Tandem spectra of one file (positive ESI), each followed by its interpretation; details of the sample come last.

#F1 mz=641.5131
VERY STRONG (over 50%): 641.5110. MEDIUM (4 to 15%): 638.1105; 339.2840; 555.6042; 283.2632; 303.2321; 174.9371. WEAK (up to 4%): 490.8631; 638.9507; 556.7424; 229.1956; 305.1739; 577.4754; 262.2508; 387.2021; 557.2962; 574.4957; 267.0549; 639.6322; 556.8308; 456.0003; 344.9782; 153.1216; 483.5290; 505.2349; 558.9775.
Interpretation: Tentative composition C41H69O5+. RT = 823 s

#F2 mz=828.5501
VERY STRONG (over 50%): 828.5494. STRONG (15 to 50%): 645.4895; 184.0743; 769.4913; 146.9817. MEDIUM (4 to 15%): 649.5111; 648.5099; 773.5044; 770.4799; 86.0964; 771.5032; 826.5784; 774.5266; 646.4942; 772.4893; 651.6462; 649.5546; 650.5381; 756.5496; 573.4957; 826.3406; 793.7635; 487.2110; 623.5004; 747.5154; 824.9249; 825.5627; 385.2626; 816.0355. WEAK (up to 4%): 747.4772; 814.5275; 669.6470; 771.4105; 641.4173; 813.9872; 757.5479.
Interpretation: Tentative composition C46H80NNaO8P+. RT = 877 s

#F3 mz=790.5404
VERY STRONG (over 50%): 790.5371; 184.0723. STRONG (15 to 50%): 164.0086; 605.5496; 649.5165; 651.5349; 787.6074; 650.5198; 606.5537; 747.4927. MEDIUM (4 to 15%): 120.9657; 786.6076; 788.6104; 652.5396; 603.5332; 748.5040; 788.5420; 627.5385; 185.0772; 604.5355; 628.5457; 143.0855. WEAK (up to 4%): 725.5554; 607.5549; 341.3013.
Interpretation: Tentative composition C45H77NO8P+. Likely class: Glycerophospholipids. RT = 878 s.
Assigned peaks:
  790.5371 precursor
  748.5040 C43H73O8P+•
  747.4927 C43H72O8P+ (loss of C2H5N)
  651.5349 C43H71O4+ (loss of C2H6NO4P)
  649.5165 C43H69O4+ (loss of C2H8NO4P)
  605.5496 C39H73O4+ (loss of C6H4NO4P)
  603.5332 C39H71O4+ (loss of C6H6NO4P)
  184.0723 C5H15NO4P+
  143.0855 C11H11+

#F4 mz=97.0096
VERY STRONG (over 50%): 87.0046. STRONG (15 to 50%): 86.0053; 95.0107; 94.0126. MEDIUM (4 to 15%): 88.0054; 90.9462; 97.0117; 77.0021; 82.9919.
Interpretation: Tentative composition C2H3F2O2+. Much of the strong signal is not assigned to this ion. RT = 890 s

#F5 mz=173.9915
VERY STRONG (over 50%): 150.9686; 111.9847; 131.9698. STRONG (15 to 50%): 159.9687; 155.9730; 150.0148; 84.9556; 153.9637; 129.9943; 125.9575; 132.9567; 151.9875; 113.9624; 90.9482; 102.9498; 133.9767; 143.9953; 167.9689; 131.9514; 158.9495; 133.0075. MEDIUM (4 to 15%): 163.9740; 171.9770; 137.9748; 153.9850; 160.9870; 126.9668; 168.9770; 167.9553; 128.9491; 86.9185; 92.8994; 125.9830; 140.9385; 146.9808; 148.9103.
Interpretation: Reads as inorganic or metal-containing ion. RT = 898 s

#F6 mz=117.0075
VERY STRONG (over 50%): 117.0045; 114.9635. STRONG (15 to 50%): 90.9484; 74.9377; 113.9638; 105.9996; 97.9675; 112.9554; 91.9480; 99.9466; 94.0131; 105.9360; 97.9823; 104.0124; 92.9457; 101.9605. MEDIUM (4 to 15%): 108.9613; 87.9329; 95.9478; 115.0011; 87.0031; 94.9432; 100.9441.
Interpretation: Reads as inorganic or metal-containing ion. RT = 899 s

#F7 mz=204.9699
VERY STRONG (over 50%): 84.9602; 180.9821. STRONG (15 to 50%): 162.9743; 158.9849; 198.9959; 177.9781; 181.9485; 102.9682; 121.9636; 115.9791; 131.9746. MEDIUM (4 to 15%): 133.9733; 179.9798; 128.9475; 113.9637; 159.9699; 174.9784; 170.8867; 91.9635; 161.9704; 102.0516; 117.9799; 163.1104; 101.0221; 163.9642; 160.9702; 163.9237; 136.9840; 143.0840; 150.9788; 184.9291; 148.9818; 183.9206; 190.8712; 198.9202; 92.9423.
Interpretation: Reads as inorganic or metal-containing ion. RT = 900 s

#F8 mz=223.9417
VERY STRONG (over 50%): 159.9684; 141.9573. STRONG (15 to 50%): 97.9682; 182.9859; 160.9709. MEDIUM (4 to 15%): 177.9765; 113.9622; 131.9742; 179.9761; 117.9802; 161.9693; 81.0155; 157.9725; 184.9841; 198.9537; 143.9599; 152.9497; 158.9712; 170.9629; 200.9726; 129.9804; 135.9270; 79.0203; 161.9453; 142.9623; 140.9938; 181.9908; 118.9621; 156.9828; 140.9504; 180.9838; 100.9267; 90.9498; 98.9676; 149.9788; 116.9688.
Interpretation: Reads as inorganic or metal-containing ion. RT = 900 s

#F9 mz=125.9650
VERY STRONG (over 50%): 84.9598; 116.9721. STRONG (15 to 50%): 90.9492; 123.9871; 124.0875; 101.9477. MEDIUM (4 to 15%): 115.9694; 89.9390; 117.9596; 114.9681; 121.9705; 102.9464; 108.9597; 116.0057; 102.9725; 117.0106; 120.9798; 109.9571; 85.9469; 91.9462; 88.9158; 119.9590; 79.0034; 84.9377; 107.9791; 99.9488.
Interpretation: Reads as inorganic or metal-containing ion. RT = 901 s

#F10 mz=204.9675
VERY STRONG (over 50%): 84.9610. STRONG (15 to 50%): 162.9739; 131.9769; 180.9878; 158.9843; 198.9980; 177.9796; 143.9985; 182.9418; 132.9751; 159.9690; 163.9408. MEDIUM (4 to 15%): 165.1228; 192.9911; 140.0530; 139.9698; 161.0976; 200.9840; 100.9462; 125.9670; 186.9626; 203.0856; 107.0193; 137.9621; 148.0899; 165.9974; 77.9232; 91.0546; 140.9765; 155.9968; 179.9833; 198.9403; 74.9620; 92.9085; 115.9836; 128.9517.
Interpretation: No annotation. RT = 902 s

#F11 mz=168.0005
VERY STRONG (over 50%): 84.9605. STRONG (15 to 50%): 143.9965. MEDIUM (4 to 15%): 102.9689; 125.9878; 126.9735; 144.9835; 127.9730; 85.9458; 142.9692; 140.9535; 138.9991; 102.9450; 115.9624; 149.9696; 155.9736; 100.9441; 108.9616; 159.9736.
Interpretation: Reads as inorganic or metal-containing ion. RT = 902 s

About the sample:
Sample origin: Mus musculus
Instrument: maXis
Study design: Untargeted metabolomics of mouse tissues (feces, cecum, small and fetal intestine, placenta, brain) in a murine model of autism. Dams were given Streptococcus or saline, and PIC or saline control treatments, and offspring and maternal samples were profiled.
Study: CalTech murine model autism study
Repository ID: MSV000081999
